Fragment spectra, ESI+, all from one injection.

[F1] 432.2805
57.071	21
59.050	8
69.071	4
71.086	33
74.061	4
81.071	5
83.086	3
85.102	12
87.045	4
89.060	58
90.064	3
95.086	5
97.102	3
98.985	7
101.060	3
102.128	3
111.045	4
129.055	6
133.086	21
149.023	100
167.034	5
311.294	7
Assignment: By mass alone: 89.060 C4H9O2+, 85.102 C6H13+, 71.086 C5H11+, 59.050 C3H7O+, 57.071 C4H9+. No formula scored well. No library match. Retention 3734 s.

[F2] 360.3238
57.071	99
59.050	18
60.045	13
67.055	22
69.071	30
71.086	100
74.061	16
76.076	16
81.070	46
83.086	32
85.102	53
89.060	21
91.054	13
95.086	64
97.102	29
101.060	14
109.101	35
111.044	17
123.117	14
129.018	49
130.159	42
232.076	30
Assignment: By mass alone: 95.086 C7H11+, 85.102 C6H13+, 81.070 C6H9+, 71.086 C5H11+, 57.071 C4H9+. No formula scored well. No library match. Retention 3735 s.

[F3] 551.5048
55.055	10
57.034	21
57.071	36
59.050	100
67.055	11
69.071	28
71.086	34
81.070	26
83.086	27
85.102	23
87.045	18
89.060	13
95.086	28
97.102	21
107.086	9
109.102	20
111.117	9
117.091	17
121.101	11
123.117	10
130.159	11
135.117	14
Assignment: By mass alone: 95.086 C7H11+, 71.086 C5H11+, 69.071 C5H9+, 59.050 C3H7O+, 57.071 C4H9+. No formula scored well. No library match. Retention 3735 s.

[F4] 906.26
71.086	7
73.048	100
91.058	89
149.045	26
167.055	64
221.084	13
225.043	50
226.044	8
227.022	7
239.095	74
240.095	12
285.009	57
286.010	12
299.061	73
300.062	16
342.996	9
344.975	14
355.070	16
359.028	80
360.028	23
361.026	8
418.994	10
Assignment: Likely siloxane background ion. Retention 3736 s.

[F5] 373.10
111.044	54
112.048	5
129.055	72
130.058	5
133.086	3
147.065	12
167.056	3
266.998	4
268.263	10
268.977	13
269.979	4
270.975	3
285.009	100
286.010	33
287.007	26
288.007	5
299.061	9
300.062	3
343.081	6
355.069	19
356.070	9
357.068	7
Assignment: Likely magnesium adduct ion: MgC18H18N2O4Na+. Retention 3736 s.

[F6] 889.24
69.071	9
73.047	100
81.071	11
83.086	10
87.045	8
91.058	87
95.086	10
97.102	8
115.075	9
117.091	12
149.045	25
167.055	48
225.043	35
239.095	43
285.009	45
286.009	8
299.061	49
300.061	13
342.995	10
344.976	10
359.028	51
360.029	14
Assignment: Likely siloxane background ion. Retention 3737 s.

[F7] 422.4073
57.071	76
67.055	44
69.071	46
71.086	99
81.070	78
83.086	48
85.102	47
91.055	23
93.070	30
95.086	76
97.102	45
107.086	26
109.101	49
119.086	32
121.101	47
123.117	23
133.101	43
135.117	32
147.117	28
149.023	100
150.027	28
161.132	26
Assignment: By mass alone: 109.101 C8H13+, 95.086 C7H11+, 81.070 C6H9+, 71.086 C5H11+, 57.071 C4H9+. No formula scored well. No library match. Retention 3737 s.

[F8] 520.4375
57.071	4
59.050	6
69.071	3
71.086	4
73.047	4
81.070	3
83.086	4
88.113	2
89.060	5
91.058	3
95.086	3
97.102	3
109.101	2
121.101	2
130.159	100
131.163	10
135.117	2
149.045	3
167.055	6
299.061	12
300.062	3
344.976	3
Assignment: By mass alone: 130.159 C8H20N+, 89.060 C4H9O2+, 59.050 C3H7O+. No formula scored well. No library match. Retention 3739 s.

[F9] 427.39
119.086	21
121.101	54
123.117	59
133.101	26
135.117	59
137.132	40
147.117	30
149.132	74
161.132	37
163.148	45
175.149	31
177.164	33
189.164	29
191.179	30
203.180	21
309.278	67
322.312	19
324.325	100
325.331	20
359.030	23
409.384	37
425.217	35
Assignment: By mass alone: 163.148 C12H19+, 149.132 C11H17+, 135.117 C10H15+, 123.117 C9H15+, 121.101 C9H13+. No formula scored well. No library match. Retention 3741 s.

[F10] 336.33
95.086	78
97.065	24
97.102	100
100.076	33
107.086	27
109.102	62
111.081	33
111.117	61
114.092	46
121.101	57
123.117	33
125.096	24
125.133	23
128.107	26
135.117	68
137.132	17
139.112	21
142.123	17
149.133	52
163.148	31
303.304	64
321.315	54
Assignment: By mass alone: 135.117 C10H15+, 111.117 C8H15+, 109.102 C8H13+, 97.102 C7H13+, 95.086 C7H11+. No formula scored well. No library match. Retention 3741 s.

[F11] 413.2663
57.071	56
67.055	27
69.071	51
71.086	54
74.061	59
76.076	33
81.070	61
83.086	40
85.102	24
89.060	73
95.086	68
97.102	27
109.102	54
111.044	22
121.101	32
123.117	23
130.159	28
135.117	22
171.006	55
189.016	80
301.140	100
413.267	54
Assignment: By mass alone: 95.086 C7H11+, 89.060 C4H9O2+, 81.070 C6H9+, 74.061 C3H8NO+, 57.071 C4H9+. No formula scored well. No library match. Retention 3741 s.

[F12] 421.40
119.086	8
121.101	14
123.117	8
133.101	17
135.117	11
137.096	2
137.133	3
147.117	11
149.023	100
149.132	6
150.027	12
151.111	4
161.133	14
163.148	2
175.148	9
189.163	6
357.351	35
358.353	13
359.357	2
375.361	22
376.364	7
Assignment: By mass alone: 161.133 C12H17+, 135.117 C10H15+, 123.117 C9H15+, 121.101 C9H13+, 119.086 C9H11+. No formula scored well. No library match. Retention 3743 s.

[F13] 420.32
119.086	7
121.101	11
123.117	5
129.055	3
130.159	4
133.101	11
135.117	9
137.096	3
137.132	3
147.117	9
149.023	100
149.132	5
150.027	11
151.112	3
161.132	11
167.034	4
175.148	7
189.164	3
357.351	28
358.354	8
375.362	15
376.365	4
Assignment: By mass alone: 135.117 C10H15+, 133.101 C10H13+, 123.117 C9H15+, 121.101 C9H13+, 119.086 C9H11+. No formula scored well. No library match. Retention 3743 s.

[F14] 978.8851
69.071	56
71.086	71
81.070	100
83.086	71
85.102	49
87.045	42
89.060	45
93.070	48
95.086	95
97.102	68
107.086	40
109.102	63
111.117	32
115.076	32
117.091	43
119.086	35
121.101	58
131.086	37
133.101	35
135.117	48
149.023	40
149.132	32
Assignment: By mass alone: 97.102 C7H13+, 95.086 C7H11+, 83.086 C6H11+, 81.070 C6H9+, 71.086 C5H11+. No formula scored well. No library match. Retention 3743 s.

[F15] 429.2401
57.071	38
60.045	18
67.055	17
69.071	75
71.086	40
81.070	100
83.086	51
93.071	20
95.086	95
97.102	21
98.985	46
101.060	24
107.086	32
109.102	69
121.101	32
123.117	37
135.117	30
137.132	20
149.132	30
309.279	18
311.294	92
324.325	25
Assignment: By mass alone: 109.102 C8H13+, 95.086 C7H11+, 83.086 C6H11+, 81.070 C6H9+, 69.071 C5H9+. No formula scored well. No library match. Retention 3744 s.

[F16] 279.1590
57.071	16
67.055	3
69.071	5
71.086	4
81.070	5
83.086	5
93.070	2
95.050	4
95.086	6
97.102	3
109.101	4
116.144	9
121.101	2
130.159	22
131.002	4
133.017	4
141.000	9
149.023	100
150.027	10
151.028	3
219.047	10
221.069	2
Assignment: By mass alone: 130.159 C8H20N+, 116.144 C7H18N+, 95.086 C7H11+, 81.070 C6H9+, 57.071 C4H9+. No formula scored well. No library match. Retention 3744 s.

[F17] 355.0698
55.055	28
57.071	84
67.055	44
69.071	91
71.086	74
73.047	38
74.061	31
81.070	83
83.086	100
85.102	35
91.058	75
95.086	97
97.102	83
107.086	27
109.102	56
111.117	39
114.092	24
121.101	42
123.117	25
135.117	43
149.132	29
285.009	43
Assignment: By mass alone: 95.086 C7H11+, 83.086 C6H11+, 81.070 C6H9+, 69.071 C5H9+, 57.071 C4H9+. No formula scored well. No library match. Retention 3744 s.

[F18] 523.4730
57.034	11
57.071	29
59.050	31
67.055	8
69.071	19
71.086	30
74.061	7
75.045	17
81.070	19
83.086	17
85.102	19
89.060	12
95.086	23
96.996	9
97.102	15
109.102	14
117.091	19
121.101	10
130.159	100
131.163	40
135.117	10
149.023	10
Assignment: By mass alone: 130.159 C8H20N+, 95.086 C7H11+, 71.086 C5H11+, 59.050 C3H7O+, 57.071 C4H9+. No formula scored well. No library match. Retention 3744 s.

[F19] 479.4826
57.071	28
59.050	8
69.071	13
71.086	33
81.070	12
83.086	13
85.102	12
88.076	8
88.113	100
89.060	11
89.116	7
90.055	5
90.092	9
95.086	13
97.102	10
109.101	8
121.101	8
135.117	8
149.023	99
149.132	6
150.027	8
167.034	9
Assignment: By mass alone: 88.113 C5H14N+, 83.086 C6H11+, 71.086 C5H11+, 69.071 C5H9+, 57.071 C4H9+. No formula scored well. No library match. Retention 3745 s.

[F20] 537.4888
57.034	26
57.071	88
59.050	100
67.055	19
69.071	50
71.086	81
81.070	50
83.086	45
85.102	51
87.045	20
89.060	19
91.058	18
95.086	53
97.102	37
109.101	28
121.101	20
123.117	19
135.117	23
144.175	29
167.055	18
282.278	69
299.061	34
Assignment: By mass alone: 95.086 C7H11+, 85.102 C6H13+, 71.086 C5H11+, 59.050 C3H7O+, 57.071 C4H9+. No formula scored well. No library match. Retention 3745 s.

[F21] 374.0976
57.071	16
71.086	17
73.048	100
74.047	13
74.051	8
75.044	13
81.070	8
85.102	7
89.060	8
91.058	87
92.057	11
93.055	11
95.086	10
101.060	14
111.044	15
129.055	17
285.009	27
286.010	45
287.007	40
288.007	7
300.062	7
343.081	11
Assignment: By mass alone: 129.055 C6H9O3+, 111.044 C6H7O2+, 101.060 C5H9O2+, 71.086 C5H11+, 57.071 C4H9+. No formula scored well. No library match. Retention 3745 s.

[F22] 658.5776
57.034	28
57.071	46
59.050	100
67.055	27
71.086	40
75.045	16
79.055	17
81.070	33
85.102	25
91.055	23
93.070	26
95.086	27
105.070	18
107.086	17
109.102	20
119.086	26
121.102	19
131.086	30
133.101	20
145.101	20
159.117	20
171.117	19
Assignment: By mass alone: 131.086 C10H11+, 81.070 C6H9+, 71.086 C5H11+, 59.050 C3H7O+, 57.071 C4H9+. No formula scored well. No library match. Retention 3746 s.

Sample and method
Sample origin: Theonella swinhoei
Acquired on: Q Exactive
Preparation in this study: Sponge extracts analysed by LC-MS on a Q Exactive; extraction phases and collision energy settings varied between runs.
Dataset: Theonella swinhoei (white chemotype)
MassIVE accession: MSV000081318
